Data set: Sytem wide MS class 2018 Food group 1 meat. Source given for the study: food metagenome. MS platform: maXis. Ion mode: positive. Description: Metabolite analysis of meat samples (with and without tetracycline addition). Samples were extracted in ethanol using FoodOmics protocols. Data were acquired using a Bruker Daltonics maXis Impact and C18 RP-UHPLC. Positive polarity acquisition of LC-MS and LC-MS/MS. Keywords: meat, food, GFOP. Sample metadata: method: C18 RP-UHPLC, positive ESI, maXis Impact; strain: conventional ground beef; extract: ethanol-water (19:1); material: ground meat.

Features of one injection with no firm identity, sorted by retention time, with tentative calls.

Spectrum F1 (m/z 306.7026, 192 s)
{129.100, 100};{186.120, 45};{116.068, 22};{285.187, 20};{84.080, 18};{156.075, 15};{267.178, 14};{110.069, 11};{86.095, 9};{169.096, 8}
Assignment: Unknown.

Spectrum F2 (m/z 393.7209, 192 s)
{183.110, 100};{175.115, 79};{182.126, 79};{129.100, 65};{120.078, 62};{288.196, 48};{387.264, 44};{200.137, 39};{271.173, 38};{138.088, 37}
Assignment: No confident match or formula.

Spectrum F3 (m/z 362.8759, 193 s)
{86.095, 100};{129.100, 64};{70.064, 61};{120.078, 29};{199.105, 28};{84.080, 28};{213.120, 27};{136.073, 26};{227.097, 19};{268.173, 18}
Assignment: Fragments with one fitting formula: 70.064 C4H8N+. Possible markers: 70.064 (proline immonium).

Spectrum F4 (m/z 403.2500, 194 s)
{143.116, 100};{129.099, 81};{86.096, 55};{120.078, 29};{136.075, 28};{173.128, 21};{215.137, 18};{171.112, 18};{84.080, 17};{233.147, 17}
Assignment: Fragments with one fitting formula: 86.096 C5H12N+, 84.080 C5H10N+. Possible markers: 86.096 (leucine or isoleucine immonium), 84.080 (lysine or pipecolate immonium).

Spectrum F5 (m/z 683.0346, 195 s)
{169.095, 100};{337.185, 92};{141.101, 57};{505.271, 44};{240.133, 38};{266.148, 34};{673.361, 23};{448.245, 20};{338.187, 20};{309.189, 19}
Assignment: Unassigned.

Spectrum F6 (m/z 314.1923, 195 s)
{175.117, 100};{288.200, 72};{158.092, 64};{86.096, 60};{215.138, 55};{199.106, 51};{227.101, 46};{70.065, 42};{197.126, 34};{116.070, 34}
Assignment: Fragments with one fitting formula: 116.070 C5H10NO2+, 86.096 C5H12N+, 70.065 C4H8N+. Possible markers: 86.096 (leucine or isoleucine immonium), 70.065 (proline immonium).

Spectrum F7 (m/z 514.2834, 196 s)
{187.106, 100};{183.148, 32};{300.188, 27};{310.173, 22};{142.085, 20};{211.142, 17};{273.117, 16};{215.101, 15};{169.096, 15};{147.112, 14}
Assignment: Fragments with one fitting formula: 147.112 C6H15N2O2+.

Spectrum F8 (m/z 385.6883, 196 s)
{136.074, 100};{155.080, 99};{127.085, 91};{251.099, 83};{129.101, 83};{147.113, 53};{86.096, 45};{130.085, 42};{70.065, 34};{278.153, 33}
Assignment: Fragments with one fitting formula: 147.113 C6H15N2O2+, 86.096 C5H12N+, 70.065 C4H8N+. Possible markers: 86.096 (leucine or isoleucine immonium), 70.065 (proline immonium).
